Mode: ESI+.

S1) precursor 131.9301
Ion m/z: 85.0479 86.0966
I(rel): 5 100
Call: Reads as inorganic or metal-containing ion. A better scan would help confirm this. Estimated probability 0.78. The spectrum may be mixed. Retention time: 0.9 min. Energy setting: 30.

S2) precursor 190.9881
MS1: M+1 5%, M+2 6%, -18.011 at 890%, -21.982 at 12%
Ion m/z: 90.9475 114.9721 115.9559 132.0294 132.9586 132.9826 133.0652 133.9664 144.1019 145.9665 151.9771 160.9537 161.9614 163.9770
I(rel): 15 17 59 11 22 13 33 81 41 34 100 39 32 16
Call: Reads as inorganic or metal-containing ion. Estimated probability 0.80. Retention time: 0.9 min. Energy setting: 30.

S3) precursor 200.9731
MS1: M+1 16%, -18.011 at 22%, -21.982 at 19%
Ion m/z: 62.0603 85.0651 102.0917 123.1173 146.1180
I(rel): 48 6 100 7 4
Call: Reads as inorganic or metal-containing ion. A better scan would help confirm this. Estimated probability 0.78. Retention time: 0.9 min. Energy setting: 30.

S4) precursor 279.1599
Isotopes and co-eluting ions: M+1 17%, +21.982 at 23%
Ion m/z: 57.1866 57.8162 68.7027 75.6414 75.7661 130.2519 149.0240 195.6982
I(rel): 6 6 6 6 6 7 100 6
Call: The ion is C16H23O4+. A better scan would help confirm this. Estimated probability 0.98. Retention time: 0.9 min. Energy setting: 30.
Assigned peaks: 149.0240 C8H5O3+
Possible structures for C16H22O4 [M+H]+ (probability): Dibutyl phthalate, CCCCOC(=O)c1ccccc1C(=O)OCCCC 35% | Diisobutyl phthalate, CC(C)COC(=O)c1ccccc1C(=O)OCC(C)C 6% | Octyl hydrogen phthalate, CCCCCCCCOC(=O)c1ccccc1C(=O)O 5% | other 54%

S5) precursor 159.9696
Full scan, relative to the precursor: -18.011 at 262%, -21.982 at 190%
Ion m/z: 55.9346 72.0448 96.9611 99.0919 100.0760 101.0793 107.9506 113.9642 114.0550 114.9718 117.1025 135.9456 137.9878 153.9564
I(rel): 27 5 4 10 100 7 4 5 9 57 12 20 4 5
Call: Reads as inorganic or metal-containing ion. A better scan would help confirm this. Estimated probability 0.78. Retention time: 0.9 min. Energy setting: 30.

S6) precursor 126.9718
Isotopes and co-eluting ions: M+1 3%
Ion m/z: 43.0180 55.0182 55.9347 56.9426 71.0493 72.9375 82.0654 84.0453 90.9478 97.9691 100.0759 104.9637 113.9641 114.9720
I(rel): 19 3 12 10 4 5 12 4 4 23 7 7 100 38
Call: Reads as inorganic or metal-containing ion. Estimated probability 0.80. Retention time: 0.9 min. Energy setting: 30.

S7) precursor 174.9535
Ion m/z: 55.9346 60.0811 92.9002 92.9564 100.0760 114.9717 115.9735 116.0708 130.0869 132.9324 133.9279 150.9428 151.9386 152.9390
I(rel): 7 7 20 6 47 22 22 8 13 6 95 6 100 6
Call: Reads as inorganic or metal-containing ion. A better scan would help confirm this. Estimated probability 0.78. The spectrum may be mixed. Retention time: 0.9 min. Energy setting: 30.

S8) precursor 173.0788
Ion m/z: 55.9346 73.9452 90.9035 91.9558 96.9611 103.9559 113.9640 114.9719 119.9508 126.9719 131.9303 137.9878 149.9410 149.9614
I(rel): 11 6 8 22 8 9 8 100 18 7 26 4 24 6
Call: Reads as inorganic or metal-containing ion. Estimated probability 0.80. The spectrum may be mixed. Retention time: 0.9 min. Energy setting: 30.

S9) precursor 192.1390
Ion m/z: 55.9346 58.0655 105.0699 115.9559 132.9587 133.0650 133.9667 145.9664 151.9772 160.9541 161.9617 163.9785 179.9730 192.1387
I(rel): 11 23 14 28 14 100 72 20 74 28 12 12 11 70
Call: The ion is C12H18NO+. A better scan would help confirm this. Much of the strong signal is not assigned to this ion. The spectrum may be mixed. Retention time: 0.9 min. Energy setting: 30.

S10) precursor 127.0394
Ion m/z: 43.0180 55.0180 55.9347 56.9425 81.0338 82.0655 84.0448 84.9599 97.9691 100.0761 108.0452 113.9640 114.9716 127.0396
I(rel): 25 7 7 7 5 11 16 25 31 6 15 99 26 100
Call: The ion is C6H7O3+. A better scan would help confirm this. Much of the strong signal is not assigned to this ion. The spectrum may be mixed. Retention time: 0.9 min. Energy setting: 30.

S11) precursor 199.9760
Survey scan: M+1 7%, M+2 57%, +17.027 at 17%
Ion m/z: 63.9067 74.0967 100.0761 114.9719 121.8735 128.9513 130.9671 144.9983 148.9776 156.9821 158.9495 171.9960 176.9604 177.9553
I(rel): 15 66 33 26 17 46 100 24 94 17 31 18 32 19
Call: Reads as inorganic or metal-containing ion. Estimated probability 0.80. Retention time: 0.9 min. Energy setting: 30.

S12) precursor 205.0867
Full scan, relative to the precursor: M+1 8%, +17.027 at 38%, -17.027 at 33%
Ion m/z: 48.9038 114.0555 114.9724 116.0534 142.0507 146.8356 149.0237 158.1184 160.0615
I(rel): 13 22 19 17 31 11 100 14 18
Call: The ion is C12H13O3+. A better scan would help confirm this. Much of the strong signal is not assigned to this ion. Retention time: 0.9 min. Energy setting: 30.

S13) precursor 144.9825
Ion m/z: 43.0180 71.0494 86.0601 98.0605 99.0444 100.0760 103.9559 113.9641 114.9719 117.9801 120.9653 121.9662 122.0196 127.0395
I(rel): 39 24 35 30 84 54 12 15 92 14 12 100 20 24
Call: Precursor loses CH2O to 114.9719. The spectrum may be mixed. Retention time: 0.9 min. Energy setting: 30.

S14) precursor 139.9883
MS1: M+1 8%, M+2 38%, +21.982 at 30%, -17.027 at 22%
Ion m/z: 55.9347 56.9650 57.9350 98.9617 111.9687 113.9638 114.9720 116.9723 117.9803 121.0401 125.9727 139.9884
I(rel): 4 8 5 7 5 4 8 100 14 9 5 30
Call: Reads as inorganic or metal-containing ion. A better scan would help confirm this. Estimated probability 0.78. Retention time: 0.9 min. Energy setting: 30.

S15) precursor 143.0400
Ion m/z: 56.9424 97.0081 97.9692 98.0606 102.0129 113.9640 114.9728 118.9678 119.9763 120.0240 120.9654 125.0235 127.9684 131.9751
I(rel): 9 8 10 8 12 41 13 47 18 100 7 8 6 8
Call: Small ions: 98.0606 C5H8NO+. The spectrum may be mixed. Retention time: 1.0 min. Energy setting: 30.

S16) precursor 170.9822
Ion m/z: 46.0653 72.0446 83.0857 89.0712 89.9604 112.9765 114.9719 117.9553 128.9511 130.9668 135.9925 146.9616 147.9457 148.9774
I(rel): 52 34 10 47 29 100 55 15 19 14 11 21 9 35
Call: Reads as inorganic or metal-containing ion. Estimated probability 0.80. The spectrum may be mixed. Retention time: 1.0 min. Energy setting: 30.

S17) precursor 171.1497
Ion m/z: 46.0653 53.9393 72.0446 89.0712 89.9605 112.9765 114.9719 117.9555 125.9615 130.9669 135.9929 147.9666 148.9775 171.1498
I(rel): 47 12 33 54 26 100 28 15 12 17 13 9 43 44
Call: The ion is C9H19N2O+. Much of the strong signal is not assigned to this ion. The spectrum may be mixed. Retention time: 1.0 min. Energy setting: 30.

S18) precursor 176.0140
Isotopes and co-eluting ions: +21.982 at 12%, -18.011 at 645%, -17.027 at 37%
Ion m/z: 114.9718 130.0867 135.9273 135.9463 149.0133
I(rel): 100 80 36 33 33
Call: Reads as inorganic or metal-containing ion. A better scan would help confirm this. Estimated probability 0.78. Retention time: 1.0 min. Energy setting: 30.

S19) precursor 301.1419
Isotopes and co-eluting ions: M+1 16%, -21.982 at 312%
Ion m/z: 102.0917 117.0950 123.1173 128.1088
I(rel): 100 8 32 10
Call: The ion is C16H22NaO4+. This ion alone may not settle the call. Much of the strong signal is not assigned to this ion. Retention time: 1.0 min. Energy setting: 30.

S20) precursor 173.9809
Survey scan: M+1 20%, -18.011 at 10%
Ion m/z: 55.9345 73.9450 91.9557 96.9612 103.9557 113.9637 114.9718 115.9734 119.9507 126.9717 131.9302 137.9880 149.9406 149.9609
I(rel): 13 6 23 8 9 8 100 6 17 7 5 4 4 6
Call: Reads as inorganic or metal-containing ion. Estimated probability 0.80. Retention time: 1.0 min. Energy setting: 30.

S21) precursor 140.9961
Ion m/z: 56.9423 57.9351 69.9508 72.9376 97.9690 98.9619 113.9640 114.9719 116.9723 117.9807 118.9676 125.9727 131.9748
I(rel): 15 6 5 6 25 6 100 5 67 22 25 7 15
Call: Reads as inorganic or metal-containing ion. Estimated probability 0.80. The spectrum may be mixed. Retention time: 1.0 min. Energy setting: 30.

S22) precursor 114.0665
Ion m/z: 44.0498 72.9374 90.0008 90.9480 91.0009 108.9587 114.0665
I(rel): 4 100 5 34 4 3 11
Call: Ion formula probably C4H8N3O+. Much of the strong signal is not assigned to this ion. The spectrum may be mixed. Retention time: 1.0 min. Energy setting: 30.

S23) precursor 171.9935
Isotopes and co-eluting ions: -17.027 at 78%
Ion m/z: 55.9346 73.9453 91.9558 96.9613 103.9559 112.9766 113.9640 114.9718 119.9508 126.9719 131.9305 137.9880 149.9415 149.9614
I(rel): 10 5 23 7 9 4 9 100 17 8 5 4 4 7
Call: Reads as inorganic or metal-containing ion. Estimated probability 0.80. Retention time: 1.0 min. Energy setting: 30.

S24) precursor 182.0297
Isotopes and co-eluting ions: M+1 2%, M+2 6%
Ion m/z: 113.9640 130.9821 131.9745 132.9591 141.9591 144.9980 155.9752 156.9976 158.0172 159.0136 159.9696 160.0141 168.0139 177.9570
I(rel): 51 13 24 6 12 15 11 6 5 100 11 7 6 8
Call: Reads as inorganic or metal-containing ion. A better scan would help confirm this. Estimated probability 0.78. Retention time: 1.0 min. Energy setting: 30.

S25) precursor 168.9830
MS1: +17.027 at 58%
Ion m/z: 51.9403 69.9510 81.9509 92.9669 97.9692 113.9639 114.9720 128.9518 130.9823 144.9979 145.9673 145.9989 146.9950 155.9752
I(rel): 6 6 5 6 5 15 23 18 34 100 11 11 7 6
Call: Reads as inorganic or metal-containing ion. Estimated probability 0.80. Retention time: 1.0 min. Energy setting: 30.

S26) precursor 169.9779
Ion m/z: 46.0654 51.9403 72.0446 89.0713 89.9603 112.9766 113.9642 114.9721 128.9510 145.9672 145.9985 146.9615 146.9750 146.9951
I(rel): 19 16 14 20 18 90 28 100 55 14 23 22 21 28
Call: Reads as inorganic or metal-containing ion. Estimated probability 0.80. The spectrum may be mixed. Retention time: 1.0 min. Energy setting: 30.

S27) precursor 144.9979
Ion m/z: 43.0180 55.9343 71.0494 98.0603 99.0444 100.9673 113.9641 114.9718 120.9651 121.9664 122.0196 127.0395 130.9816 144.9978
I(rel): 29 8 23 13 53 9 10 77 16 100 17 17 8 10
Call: Unknown. The spectrum may be mixed. Retention time: 1.0 min. Energy setting: 30.

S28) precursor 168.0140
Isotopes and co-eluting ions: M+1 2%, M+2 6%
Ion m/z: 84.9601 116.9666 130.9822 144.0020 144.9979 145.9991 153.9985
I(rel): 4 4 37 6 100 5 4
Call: Reads as inorganic or metal-containing ion. A better scan would help confirm this. Estimated probability 0.78. Retention time: 1.1 min. Energy setting: 30.

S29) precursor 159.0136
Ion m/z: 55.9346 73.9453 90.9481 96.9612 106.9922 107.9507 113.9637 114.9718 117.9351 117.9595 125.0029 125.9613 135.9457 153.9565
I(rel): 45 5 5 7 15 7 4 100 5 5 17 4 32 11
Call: Reads as inorganic or metal-containing ion. Estimated probability 0.80. The spectrum may be mixed. Retention time: 1.1 min. Energy setting: 30.

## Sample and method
Mass spectrometer: Thermo Orbitrap Exploris 120
Sample: material: sterilized milk culture; strain: isolate FR1; treatment: thermophilic isolate inoculated, 55 C for 48 hours; group: thermophile; method: positive ion mode; chromatography: Reversed phase; ACQUITY UPLC HSS T3 (150 x 2.1mm,1.8um)
Project: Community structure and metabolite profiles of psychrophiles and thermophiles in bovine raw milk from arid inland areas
